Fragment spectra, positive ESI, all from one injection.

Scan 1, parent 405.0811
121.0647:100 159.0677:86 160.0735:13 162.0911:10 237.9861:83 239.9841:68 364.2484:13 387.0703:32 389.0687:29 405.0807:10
Tentative formulas, best first: C13H18N4O9P+ 0.14. Neutral losses: H2O to 387.0703. Small ions: 121.0647 C8H9O+. Observed at 5.9 min.

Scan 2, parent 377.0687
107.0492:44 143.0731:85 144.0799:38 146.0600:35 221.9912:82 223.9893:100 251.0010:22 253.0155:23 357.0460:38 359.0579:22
Likely metal adduct ion. Estimated probability 0.56. Observed at 5.9 min.

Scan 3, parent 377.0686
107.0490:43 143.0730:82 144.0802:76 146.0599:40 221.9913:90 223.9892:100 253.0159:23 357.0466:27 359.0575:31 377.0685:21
Likely metal adduct ion. Estimated probability 0.56. Observed at 5.9 min.

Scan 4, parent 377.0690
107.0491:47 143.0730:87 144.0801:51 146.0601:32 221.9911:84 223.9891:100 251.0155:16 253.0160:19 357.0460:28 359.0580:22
Likely metal adduct ion. Estimated probability 0.56. Observed at 6.0 min.

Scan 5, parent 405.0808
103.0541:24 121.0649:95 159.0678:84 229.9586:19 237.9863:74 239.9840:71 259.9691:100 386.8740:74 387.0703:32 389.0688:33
Tentative formulas, best first: C13H18N4O9P+ 0.12. Neutral losses: H2O to 387.0703. Small ions: 121.0649 C8H9O+, 103.0541 C8H7+. Observed at 6.0 min.

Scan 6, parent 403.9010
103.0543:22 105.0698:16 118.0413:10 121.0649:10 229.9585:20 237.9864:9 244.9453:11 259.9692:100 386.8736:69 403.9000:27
Likely inorganic or metal-containing ion. Estimated probability 0.80. Observed at 6.0 min.

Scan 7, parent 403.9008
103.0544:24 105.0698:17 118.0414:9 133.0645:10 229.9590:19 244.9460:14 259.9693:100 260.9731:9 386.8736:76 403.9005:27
Likely inorganic or metal-containing ion. Estimated probability 0.80. Observed at 6.0 min.

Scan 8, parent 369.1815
107.0491:25[C7H7O+] 144.0804:16[C10H10N+] 146.0599:31[C9H8NO+] 169.0759:100[C11H9N2+] 170.0805:15 181.0856:35[C10H13O3+] 220.0967:66[C12H14NO3+] 249.0020:17 351.1699:16[C21H23N2O3+ (loss of H2O)] 355.0438:41
Likely formula C21H24N2O4 ([M+H]+, ion C21H25N2O4+). Estimated probability 0.78. Observed at 6.1 min.

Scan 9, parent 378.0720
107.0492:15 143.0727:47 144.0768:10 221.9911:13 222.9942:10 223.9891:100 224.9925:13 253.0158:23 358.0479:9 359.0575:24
Tentative formulas, best first: C14H17N3NaO6S+ 0.14. Small ions: 107.0492 C7H7O+. Observed at 6.1 min.

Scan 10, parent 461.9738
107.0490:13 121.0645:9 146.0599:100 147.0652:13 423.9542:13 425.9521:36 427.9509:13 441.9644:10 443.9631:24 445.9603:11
Likely inorganic or metal-containing ion. Estimated probability 0.80. Observed at 6.1 min.

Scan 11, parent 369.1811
107.0493:33[C7H7O+] 144.0804:16[C10H10N+] 146.0600:38[C9H8NO+] 169.0758:100[C11H9N2+] 181.0860:37[C10H13O3+] 220.0969:68[C12H14NO3+] 234.1128:16[C13H16NO3+] 249.0026:22 259.0988:19[C18H13NO+•] 355.0441:46
Likely formula C21H24N2O4 ([M+H]+, ion C21H25N2O4+). Estimated probability 0.78. Observed at 6.1 min.

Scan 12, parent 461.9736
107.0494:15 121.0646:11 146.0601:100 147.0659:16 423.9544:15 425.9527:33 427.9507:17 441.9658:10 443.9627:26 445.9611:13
Likely inorganic or metal-containing ion. Estimated probability 0.80. Observed at 6.1 min.

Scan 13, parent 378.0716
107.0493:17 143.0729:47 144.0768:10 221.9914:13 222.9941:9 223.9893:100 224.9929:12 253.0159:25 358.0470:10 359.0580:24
Small ions: 107.0493 C7H7O+. Observed at 6.1 min.

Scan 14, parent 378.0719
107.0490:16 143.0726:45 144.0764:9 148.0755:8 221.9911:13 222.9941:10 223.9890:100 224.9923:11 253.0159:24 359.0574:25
Small ions: 107.0490 C7H7O+. Observed at 6.1 min.

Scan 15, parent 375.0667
107.0491:57[C7H7O+] 143.0728:80[C10H9N+•] 146.0600:37[C9H8NO+] 221.9911:100[C10H9BrN+] 223.9890:92 251.0169:22[C11H12BrN2+] 253.0155:19 259.0992:17 355.0442:17 359.0578:18
Tentative composition C18H20BrN2O2+. Estimated probability 0.60. Observed at 6.2 min.

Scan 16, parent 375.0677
107.0491:51[C7H7O+] 143.0727:80[C10H9N+•] 146.0600:28[C9H8NO+] 148.0755:16[C9H10NO+] 221.9911:100[C10H9BrN+] 223.9890:91 251.0173:22[C11H12BrN2+] 253.0156:21 357.0550:18 359.0576:18
Tentative composition C18H20BrN2O2+. Estimated probability 0.60. Observed at 6.2 min.

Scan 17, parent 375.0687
107.0490:43[C7H7O+] 143.0726:76[C10H9N+•] 146.0598:23[C9H8NO+] 148.0755:18[C9H10NO+] 221.9909:100[C10H9BrN+] 223.9887:88 251.0168:23[C11H12BrN2+] 253.0154:19 357.0558:19 359.0578:17
Tentative composition C18H20BrN2O2+. Estimated probability 0.60. Observed at 6.2 min.

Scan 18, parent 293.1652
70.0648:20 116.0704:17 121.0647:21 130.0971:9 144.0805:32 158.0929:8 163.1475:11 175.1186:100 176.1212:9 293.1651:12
Tentative composition C19H21N2O+. This scan alone may not settle the call. Some main peaks are unassigned, so the spectrum may be mixed. Observed at 6.2 min.

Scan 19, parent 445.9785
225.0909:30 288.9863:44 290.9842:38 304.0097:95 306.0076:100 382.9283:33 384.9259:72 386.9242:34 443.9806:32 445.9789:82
Likely inorganic or metal-containing ion. This scan alone may not settle the call. Estimated probability 0.77. Observed at 6.2 min.

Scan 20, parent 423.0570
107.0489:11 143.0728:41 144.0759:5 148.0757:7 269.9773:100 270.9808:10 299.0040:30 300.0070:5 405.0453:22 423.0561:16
Neutral losses: H2O to 405.0453. Small ions: 107.0489 C7H7O+. Observed at 6.2 min.

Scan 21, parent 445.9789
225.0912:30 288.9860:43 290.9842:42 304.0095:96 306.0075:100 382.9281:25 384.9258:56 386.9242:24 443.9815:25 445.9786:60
Likely inorganic or metal-containing ion. This scan alone may not settle the call. Estimated probability 0.78. Observed at 6.2 min.

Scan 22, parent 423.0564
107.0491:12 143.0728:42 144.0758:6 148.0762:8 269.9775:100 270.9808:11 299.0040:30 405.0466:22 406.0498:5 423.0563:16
Neutral losses: H2O to 405.0466. Small ions: 107.0491 C7H7O+. Observed at 6.3 min.

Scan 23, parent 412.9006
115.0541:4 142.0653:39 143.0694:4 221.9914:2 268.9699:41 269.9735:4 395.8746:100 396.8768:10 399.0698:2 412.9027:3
Neutral losses: NH3 to 395.8746. Small ions: 142.0653 C10H8N+. Observed at 6.3 min.

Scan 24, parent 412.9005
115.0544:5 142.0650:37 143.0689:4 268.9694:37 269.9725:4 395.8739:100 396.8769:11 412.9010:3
Neutral losses: NH3 to 395.8739. Small ions: 142.0650 C10H8N+. Observed at 6.3 min.

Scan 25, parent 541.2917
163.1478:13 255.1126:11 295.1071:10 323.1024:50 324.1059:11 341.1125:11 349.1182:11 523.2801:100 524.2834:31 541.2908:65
Neutral losses: H2O to 523.2801. Small ions: 163.1478 C12H19+. Observed at 6.3 min.

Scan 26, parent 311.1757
121.0645:85[C8H9O+] 130.0645:13[C9H8N+] 135.0804:15[C9H11O+] 144.0803:100[C10H10N+] 160.0751:24[C10H10NO+] 169.0757:14[C11H9N2+] 192.1014:18[C11H14NO2+] 274.1223:12 291.1487:32 293.1639:20[C19H21N2O+ (loss of H2O)]
Likely formula C19H22N2O2 ([M+H]+, ion C19H23N2O2+). Class: Indoles and derivatives. Estimated probability 0.88. Observed at 6.4 min.
Chance of each structure for C19H22N2O2 [M+H]+: 0.15 COc1ccc(C(O)CNCCc2c[nH]c3ccccc23)cc1 (in silico); 0.03 COc1ccc(CC2NCCC3(O)c4ccccc4NC23)cc1 (in silico); 0.82 not listed

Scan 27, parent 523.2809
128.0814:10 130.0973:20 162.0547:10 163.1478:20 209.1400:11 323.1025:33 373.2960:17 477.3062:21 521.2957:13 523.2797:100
Small ions: 163.1478 C12H19+, 128.0814 C5H10N3O+. Observed at 6.4 min.

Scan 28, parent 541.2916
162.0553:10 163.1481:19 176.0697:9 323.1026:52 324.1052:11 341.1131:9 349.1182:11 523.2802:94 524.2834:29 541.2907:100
Neutral losses: H2O to 523.2802. Small ions: 163.1481 C12H19+. Observed at 6.4 min.

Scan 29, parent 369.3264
121.1009:4[C9H13+] 164.1434:2[C11H18N+] 178.1589:7[C12H20N+] 190.1589:3[C13H20N+] 192.1744:19[C13H22N+] 193.1777:3 204.1745:3[C14H22N+] 312.2688:2[C22H34N+ (loss of C3H7N)] 326.2840:4[C23H36N+ (loss of C2H5N)] 369.3261:100[C25H41N2+ (precursor)]
Likely formula C25H40N2 ([M+H]+, ion C25H41N2+). Estimated probability 0.76. Observed at 6.4 min.
Chance of each structure for C25H40N2 [M+H]+: 0.13 Haliclonadiamine, C1=CC2C(CC3CCCCC32)NCCCNC2CC3CCCCC3C2C=C1; 0.87 not listed

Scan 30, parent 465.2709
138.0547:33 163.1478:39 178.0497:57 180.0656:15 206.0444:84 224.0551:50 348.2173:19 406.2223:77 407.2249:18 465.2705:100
Small ions: 163.1478 C12H19+, 138.0547 C7H8NO2+. Observed at 6.4 min.

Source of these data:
Source: Dendrilla (sponge)
Preparation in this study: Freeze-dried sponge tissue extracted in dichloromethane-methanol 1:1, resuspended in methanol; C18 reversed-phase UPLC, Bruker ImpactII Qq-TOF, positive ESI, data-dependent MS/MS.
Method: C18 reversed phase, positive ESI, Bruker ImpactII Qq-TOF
Material: frozen sponge tissue
Extract: dichloromethane-methanol (1:1)
Setting: Solomon Islands
Title: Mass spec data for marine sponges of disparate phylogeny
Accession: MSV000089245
